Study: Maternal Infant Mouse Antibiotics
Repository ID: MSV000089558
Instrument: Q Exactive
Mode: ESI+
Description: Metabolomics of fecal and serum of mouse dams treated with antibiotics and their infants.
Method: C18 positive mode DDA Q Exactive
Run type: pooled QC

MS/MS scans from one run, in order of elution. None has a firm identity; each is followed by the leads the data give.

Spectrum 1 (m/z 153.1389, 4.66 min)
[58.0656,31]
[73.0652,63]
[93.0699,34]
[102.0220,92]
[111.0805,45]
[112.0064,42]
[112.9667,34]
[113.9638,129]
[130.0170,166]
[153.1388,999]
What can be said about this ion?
Composition C9H17N2+; not identified further. This ion alone may not settle the call.

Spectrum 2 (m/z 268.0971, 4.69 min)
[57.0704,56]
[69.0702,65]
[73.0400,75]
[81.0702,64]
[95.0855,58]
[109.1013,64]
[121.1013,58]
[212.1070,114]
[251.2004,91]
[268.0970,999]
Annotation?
Best ion formula, uncertain: C16H14NO3+. A better scan would help confirm this.

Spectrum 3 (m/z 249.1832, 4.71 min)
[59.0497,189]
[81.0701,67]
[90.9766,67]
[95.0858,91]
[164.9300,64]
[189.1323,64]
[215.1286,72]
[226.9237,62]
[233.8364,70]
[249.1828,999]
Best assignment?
Composition C14H26NaO2+; not identified further. This ion alone may not settle the call.

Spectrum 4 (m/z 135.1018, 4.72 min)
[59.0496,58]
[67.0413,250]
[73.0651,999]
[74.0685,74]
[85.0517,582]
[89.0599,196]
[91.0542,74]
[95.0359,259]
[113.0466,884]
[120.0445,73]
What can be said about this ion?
Tentatively 2-(2-Ethoxyethoxy)ethanol, CCOCCOCCO (C6H14O3, [M+H]+). Some main peaks are unassigned, so the spectrum may be mixed.

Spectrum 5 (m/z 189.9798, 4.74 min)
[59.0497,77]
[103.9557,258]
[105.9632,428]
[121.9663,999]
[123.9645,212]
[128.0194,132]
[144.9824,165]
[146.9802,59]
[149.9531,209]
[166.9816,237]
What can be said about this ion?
Likely inorganic or metal-containing ion. Confidence 0.80.

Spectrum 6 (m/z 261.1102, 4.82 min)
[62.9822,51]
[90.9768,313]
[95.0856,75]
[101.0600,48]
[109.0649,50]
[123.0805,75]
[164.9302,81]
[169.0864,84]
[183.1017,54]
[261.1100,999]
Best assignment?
Best ion formula, uncertain: C13H18NaO4+. This ion alone may not settle the call.

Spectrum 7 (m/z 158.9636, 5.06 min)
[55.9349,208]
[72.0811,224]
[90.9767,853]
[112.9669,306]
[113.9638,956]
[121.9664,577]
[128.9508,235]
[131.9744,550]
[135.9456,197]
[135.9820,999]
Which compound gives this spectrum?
Likely inorganic or metal-containing ion. Confidence 0.80.

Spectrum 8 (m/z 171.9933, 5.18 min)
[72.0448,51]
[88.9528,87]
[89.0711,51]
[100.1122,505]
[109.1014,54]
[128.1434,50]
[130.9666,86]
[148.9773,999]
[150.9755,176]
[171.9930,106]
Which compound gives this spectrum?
Likely inorganic or metal-containing ion. A better scan would help confirm this. Confidence 0.78.

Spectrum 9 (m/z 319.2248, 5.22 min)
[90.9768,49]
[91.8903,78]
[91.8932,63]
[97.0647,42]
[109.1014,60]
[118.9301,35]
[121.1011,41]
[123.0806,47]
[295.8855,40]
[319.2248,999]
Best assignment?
Composition C18H32NaO3+; not identified further. This ion alone may not settle the call.

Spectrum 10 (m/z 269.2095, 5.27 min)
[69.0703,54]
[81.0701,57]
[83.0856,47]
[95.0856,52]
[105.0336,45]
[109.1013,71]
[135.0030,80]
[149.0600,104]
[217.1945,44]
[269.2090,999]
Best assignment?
Composition C14H30NaO3+; not identified further. This ion alone may not settle the call.

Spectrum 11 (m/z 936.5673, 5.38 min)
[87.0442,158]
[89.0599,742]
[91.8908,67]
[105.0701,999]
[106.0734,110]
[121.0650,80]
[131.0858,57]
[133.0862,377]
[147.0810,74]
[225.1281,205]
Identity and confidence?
Best ion formula, uncertain: C50H82NO15+. Confidence 0.53.
Peaks:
  87.0442: C4H7O2+
  89.0599: C4H9O2+
  105.0701: C8H9+
  121.0650: C8H9O+
  131.0858: C10H11+
  133.0862: C6H13O3+
  147.0810: C10H11O+
  225.1281: C16H17O+

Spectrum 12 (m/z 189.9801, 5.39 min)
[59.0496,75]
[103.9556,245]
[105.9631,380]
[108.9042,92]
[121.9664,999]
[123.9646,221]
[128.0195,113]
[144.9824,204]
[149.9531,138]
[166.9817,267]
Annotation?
Likely inorganic or metal-containing ion. Confidence 0.80.

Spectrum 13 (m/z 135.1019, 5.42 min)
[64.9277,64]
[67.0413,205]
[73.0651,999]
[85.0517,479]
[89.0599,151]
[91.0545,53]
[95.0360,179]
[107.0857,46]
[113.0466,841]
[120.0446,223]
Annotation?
Tentatively 2-(2-Ethoxyethoxy)ethanol, CCOCCOCCO (C6H14O3, [M+H]+). Some main peaks are unassigned, so the spectrum may be mixed.

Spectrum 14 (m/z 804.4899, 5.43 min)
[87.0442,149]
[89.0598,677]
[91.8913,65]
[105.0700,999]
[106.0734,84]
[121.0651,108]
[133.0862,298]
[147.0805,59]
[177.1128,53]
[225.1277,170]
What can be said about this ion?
C44H70NO12+; most likely C44H66O12 as [M+NH4]+. No structure assigned. Confidence 0.70.
Peaks:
  87.0442: C4H7O2+
  105.0700: C8H9+
  121.0651: C8H9O+
  147.0805: C10H11O+
  225.1277: C16H17O+

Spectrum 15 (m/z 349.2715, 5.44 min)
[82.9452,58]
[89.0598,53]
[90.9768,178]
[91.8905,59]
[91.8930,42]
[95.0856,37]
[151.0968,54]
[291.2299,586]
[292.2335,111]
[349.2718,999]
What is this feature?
C20H38NaO3+; most likely C20H38O3 as [M+Na]+. No structure assigned. This ion alone may not settle the call. Confidence 0.80.
Peaks:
  95.0856: C7H11+
  291.2299: C17H32NaO2+ (loss of C3H6O)
  349.2718: C20H38NaO3+ precursor

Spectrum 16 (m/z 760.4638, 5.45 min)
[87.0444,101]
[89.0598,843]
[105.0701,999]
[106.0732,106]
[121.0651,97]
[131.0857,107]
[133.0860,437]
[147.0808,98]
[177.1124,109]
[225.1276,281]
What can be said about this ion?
By mass alone: 133.0860 C6H13O3+, 131.0857 C10H11+, 121.0651 C8H9O+, 105.0701 C8H9+, 89.0598 C4H9O2+, 87.0444 C4H7O2+. Formula: undetermined. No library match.

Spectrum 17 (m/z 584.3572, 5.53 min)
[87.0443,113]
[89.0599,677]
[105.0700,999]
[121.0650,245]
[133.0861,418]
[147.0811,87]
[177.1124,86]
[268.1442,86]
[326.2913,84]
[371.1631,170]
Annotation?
Best ion formula, uncertain: C29H55KNO8+. This ion alone may not settle the call. Confidence 0.60.
Peaks:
  87.0443: C4H7O2+
  105.0700: C8H9+
  121.0650: C8H9O+
  147.0811: C10H11O+

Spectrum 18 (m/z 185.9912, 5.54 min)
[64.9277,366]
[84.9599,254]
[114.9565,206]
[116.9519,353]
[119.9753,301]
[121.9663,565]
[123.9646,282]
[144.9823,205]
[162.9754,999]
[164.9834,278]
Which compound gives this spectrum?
Likely inorganic or metal-containing ion. Confidence 0.80.

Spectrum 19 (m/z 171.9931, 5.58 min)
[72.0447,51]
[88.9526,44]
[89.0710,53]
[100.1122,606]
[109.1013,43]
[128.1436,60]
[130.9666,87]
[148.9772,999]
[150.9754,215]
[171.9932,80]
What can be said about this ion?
Formula: undetermined. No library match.

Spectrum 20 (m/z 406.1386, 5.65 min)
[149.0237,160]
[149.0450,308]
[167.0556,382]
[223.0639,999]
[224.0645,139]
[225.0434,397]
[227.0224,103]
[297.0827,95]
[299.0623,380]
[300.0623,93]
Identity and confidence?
Likely siloxane background ion. Confidence 0.95.

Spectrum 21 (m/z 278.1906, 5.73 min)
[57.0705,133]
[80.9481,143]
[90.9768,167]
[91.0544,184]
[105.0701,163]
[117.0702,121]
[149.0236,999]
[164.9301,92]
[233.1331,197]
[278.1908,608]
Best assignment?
Composition C20H24N+; not identified further.

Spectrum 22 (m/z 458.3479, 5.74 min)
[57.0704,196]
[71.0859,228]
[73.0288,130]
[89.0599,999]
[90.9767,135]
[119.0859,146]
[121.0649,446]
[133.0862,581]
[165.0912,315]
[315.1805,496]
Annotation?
Tentatively CCCCCCCCCc1ccc(OCCOCCOCCOCCOCCO)cc1 or a related isomer (C25H44O6, [M+NH4]+). Confidence 0.51.
Possible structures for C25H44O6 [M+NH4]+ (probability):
  CCCCCCCCCc1ccc(OCCOCCOCCOCCOCCO)cc1: 0.17
  CCCCCCC(C)(C)c1ccc(OCCOCCOCCOCCOCCO)cc1: 0.13
  none of these: 0.70
Peaks:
  57.0704: C4H9+
  71.0859: C5H11+
  73.0288: C3H5O2+
  119.0859: C9H11+
  121.0649: C8H9O+
  165.0912: C10H13O2+
  315.1805: C16H27O6+

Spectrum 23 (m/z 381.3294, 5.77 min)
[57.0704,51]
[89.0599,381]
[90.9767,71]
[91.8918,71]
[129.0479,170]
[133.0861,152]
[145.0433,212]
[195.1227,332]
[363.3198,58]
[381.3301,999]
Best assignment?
Losses from the precursor: H2O to 363.3198. By mass alone: 133.0861 C6H13O3+, 89.0599 C4H9O2+, 57.0704 C4H9+. Formula: undetermined. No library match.

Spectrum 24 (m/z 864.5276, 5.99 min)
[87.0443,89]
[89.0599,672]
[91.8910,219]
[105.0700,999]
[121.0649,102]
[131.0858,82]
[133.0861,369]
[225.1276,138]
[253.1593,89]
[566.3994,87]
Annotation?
By mass alone: 133.0861 C6H13O3+, 131.0858 C10H11+, 121.0649 C8H9O+, 105.0700 C8H9+, 89.0599 C4H9O2+, 87.0443 C4H7O2+. Formula: undetermined. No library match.

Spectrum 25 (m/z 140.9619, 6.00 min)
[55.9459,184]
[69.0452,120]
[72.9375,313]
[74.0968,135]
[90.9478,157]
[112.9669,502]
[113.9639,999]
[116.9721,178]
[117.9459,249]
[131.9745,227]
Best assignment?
Likely inorganic or metal-containing ion. Confidence 0.80.

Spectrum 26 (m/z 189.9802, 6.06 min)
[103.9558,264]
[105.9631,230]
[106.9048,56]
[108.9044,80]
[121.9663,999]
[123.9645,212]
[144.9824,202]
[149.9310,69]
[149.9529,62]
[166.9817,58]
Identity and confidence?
Likely inorganic or metal-containing ion. Confidence 0.80.

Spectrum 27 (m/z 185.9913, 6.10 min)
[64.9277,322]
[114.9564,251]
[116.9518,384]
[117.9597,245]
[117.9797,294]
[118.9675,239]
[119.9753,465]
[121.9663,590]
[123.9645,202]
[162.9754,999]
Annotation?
Likely inorganic or metal-containing ion. Confidence 0.80.

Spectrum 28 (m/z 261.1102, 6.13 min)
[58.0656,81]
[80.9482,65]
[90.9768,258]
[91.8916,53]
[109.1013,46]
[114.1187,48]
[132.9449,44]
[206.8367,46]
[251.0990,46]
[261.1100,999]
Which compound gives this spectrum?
Composition C13H18NaO4+; not identified further. This ion alone may not settle the call.

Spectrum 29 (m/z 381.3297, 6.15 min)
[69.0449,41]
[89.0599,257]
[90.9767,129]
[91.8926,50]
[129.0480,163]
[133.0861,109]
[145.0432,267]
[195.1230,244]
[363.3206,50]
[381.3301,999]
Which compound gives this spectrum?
By mass alone: 133.0861 C6H13O3+, 89.0599 C4H9O2+, 69.0449 C3H5N2+. Formula: undetermined. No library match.

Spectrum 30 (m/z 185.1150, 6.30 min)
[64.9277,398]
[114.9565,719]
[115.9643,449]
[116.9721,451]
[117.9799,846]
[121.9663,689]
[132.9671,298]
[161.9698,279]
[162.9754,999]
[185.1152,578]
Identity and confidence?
Likely inorganic or metal-containing ion. Confidence 0.80.

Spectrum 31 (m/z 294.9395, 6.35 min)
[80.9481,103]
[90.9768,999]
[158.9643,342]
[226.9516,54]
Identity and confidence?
Likely inorganic or metal-containing ion. Confidence 0.80.

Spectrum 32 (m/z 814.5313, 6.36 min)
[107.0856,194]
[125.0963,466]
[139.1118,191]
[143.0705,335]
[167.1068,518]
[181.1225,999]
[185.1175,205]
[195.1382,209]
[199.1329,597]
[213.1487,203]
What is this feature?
Tentatively CCC(O)CC1CCC(C(C)C(=O)OC(CC)CC2CCC(C(C)C(=O)OC(C)CC3CCC(C(C)C(=O)OC(CC)CC4CCC(C(C)C(=O)O)O4)O3)O2)O1 or a related isomer (C43H72O13, [M+NH4]+). Class: Carboxylic acids and derivatives. Confidence 0.52.
Peaks:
  107.0856: C8H11+
  125.0963: C8H13O+
  139.1118: C9H15O+
  143.0705: C7H11O3+
  167.1068: C10H15O2+
  181.1225: C11H17O2+
  185.1175: C10H17O3+
  195.1382: C12H19O2+
  199.1329: C11H19O3+
  213.1487: C12H21O3+

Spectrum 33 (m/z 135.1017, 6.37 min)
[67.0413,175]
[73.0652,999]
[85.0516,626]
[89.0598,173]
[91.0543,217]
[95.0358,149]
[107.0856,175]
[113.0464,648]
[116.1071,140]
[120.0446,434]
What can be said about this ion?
Tentatively 2-(2-Ethoxyethoxy)ethanol, CCOCCOCCO (C6H14O3, [M+H]+). Some main peaks are unassigned, so the spectrum may be mixed.

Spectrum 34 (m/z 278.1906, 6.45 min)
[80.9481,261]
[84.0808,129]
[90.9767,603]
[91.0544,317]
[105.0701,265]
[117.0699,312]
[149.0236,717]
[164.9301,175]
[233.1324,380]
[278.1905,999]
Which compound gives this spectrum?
Composition C20H24N+; not identified further.
